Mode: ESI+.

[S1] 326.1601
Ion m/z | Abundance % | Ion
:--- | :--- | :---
326.1616 | 100 | C16H24NO6+ (precursor)
308.1139 | 38 | 
266.1392 | 28 | C14H20NO4+ (loss of C2H4O2)
87.0442 | 27 | C4H7O2+
308.1508 | 20 | 
88.0395 | 19 | C3H6NO2+
280.1187 | 18 | C14H18NO5+ (loss of C2H6O)
159.0655 | 17 | C7H11O4+ (loss of C9H13NO2)
262.1089 | 15 | 
266.1033 | 14 | C13H16NO5+ (loss of C3H8O)
248.0912 | 14 | C13H14NO4+ (loss of C3H10O2)
290.1039 | 13 | 
234.1127 | 12 | C13H16NO3+ (loss of C3H8O3)
294.0931 | 11 | 
308.1867 | 11 | 
220.0966 | 11 | C12H14NO3+ (loss of C4H10O3)
125.0600 | 10 | C7H9O2+
99.0442 | 9 | C5H7O2+
138.0914 | 9 | C8H12NO+ (loss of C8H12O5)
280.1550 | 9 | C15H22NO4+ (loss of CH2O2)
252.1237 | 9 | C13H18NO4+ (loss of C3H6O2)
206.1173 | 8 | C12H16NO2+ (loss of C4H8O4)
Best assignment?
Ion formula probably C16H24NO6+. Confidence 0.82. Elutes at 3.7 min.

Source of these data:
Source given for the study: environmental samples
Mass spectrometer: Q Exactive
Preparation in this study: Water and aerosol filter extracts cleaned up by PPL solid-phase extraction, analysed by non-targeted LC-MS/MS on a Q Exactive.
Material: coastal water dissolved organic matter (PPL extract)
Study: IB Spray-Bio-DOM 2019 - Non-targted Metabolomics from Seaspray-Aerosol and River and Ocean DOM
